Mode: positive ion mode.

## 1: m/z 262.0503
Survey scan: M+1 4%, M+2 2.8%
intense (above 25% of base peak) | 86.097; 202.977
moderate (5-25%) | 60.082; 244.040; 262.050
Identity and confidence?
Mass differences fit H2O to 244.040, C3H9N to 202.977. By mass alone: 60.082 C3H10N+. Candidate ion formulas, none certain: C6H17NO6PS+ 0.45; C11H13NNaO3S+ 0.09. It comes off at 8.8 min. Collision energy 35.

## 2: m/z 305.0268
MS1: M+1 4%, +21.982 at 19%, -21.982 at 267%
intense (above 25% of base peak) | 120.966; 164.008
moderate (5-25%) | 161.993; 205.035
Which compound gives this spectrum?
Composition C4H16N2NaO8P2+; not identified further. This ion alone may not settle the call. Much of the strong signal is not assigned to this ion. It comes off at 9.0 min. Collision energy 35.

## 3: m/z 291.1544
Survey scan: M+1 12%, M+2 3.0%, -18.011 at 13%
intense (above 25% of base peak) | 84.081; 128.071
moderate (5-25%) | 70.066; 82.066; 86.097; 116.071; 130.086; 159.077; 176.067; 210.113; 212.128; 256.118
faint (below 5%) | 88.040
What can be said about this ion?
Composition C12H23N2O6+; not identified further. Class: Carboxylic acids and derivatives. A better scan would help confirm this. (p = 0.98). It comes off at 9.5 min. Collision energy 35.
Fragment ions: 70.066 = C4H8N+; 82.066 = C5H8N+; 84.081 = C5H10N+; 86.097 = C5H12N+; 88.040 = C3H6NO2+; 116.071 = C5H10NO2+ (C7H13NO4 lost); 128.071 = C6H10NO2+ (C6H13NO4 lost); 130.086 = C6H12NO2+ (C6H11NO4 lost); 159.077 = C6H11N2O3+ (C6H12O3 lost); 210.113 = C11H16NO3+ (CH7NO3 lost); 212.128 = C11H18NO3+ (CH5NO3 lost); 256.118 = C12H18NO5+ (H2O + NH3 lost)

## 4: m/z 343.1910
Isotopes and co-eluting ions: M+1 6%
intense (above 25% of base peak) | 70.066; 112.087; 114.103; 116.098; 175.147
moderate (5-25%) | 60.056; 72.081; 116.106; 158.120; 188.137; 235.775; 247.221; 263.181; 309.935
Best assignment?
By mass alone: 72.081 C4H10N+, 70.066 C4H8N+. Possible markers: 70.066 (proline immonium). It comes off at 9.5 min. Collision energy 35.

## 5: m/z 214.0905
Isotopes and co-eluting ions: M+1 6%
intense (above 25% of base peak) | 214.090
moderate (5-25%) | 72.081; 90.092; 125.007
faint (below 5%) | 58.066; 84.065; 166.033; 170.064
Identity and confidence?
Tentative composition C7H18NO4S+. What was isolated is the M+2 isotope of that ion. (p = 0.79). It comes off at 11.5 min. Collision energy 35.

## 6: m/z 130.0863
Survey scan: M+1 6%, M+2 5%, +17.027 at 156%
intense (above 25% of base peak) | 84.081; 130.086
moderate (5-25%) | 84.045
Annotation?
C6H12NO2+; most likely C6H11NO2 as [M+H]+. No structure assigned. (p = 0.77). It comes off at 11.7 min. Collision energy 35.
Ranked candidates for C6H11NO2 [M+H]+: Pipecolic acid, O=C(O)C1CCCCN1 10%; not listed 90%
Fragment ions: 84.045 = C4H6NO+ (C2H6O lost); 84.081 = C5H10N+ (CH2O2 lost); 130.086 = C6H12NO2+ precursor

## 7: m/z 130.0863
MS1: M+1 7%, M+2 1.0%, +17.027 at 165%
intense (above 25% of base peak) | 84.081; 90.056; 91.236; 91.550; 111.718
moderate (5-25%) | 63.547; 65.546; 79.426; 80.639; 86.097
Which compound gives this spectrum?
Composition C6H12NO2+; not identified further. (p = 0.99). It comes off at 12.1 min. Collision energy 35.
Ranked candidates for C6H11NO2 [M+H]+: 2-(prop-1-en-2-ylamino)propanoic acid, C=C(C)NC(C)C(=O)O 9%; 2-(propan-2-ylideneamino)propanoic acid, CC(C)=NC(C)C(=O)O (in silico) 3%; not listed 88%
Fragment ions: 84.081 = C5H10N+ (CH2O2 lost); 86.097 = C5H12N+ (CO2 lost); 90.056 = C3H8NO2+ (C3H4 lost)

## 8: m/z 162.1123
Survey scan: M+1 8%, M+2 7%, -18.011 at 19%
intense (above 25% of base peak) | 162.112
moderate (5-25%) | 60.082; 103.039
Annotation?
Composition C7H16NO3+; not identified further. A better scan would help confirm this. (p = 0.98). It comes off at 15.8 min. Collision energy 35.
Fragment ions: 60.082 = C3H10N+ (C4H6O3 lost); 103.039 = C4H7O3+ (C3H9N lost); 162.112 = C7H16NO3+ precursor

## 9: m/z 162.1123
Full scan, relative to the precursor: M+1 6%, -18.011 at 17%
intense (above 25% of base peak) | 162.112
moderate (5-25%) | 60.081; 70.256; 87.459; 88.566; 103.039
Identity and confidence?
Composition C7H16NO3+; not identified further. A better scan would help confirm this. (p = 0.98). It comes off at 16.6 min. Collision energy 35.
Fragment ions: 60.081 = C3H10N+ (C4H6O3 lost); 103.039 = C4H7O3+ (C3H9N lost); 162.112 = C7H16NO3+ precursor

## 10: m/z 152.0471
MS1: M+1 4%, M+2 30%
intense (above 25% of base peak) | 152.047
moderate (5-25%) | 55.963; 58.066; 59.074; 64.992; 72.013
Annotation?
By mass alone: 58.066 C3H8N+. Candidate ion formulas, none certain: C4H11NO3P+ 0.30; C5H11ClNO2+ 0.12. It comes off at 18.0 min. Collision energy 35.

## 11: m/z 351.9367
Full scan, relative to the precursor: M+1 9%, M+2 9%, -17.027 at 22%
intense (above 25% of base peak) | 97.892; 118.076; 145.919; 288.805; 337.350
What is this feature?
Reads as inorganic or metal-containing ion. (p = 0.65). It comes off at 19.7 min. Collision energy 35.

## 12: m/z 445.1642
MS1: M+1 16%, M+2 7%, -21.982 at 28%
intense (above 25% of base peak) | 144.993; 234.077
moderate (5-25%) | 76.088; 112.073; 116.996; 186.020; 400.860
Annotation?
Tentative composition C14H34N2NaO8S2+. (p = 0.69). It comes off at 21.2 min. Collision energy 35.
Fragment ions: 112.073 = C4H11NNaO+

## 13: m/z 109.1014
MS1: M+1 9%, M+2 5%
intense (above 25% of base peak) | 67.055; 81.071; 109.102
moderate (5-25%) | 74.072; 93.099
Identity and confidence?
Tentative composition C8H13+. (p = 0.55). It comes off at 21.5 min. Collision energy 35.
Fragment ions: 67.055 = C5H7+ (C3H6 lost); 81.071 = C6H9+ (C2H4 lost); 109.102 = C8H13+ precursor

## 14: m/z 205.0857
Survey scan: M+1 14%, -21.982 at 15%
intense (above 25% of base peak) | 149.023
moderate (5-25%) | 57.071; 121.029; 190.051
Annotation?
Likely Monobutyl phthalate, CCCCOC(=O)c1ccccc1C(=O)O or a close isomer (C12H14O4, [M+H-H2O]+). Class: Benzene and substituted derivatives. (p = 0.86). It comes off at 25.7 min. Collision energy 35.
Ranked candidates for C12H14O4 [M+H-H2O]+: Monobutyl phthalate, CCCCOC(=O)c1ccccc1C(=O)O 41%; not listed 59%
Fragment ions: 57.071 = C4H9+ (C8H4O3 lost); 121.029 = C7H5O2+ (C5H8O lost); 149.023 = C8H5O3+ (C4H8 lost)

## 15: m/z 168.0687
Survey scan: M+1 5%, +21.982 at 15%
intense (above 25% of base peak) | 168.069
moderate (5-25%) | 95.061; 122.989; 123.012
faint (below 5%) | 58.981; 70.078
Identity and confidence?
Composition C5H14NO3S+; not identified further. May be an in-source fragment. It comes off at 26.3 min. Collision energy 35.

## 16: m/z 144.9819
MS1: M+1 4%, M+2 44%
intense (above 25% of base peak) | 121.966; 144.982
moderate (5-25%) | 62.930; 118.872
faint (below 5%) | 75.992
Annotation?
Reads as inorganic or metal-containing ion. (p = 0.65). It comes off at 27.2 min. Collision energy 35.

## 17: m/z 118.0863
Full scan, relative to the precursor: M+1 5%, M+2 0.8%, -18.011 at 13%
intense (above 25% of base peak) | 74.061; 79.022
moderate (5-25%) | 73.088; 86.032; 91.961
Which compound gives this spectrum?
Composition C5H12NO2+; not identified further. Much of the strong signal is not assigned to this ion. It comes off at 27.5 min. Collision energy 35.

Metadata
Organism or sample type: Mus musculus
Mass spectrometer: Thermo Q Exactive Orbitrap
Sample: material: placenta; genotype: wild type; method: HILIC, polarity switching, 13C-glucose tracing; chromatography: HILIC; SeQuant ZIC-HILIC (150 x 2.1mm,5um)
Dataset: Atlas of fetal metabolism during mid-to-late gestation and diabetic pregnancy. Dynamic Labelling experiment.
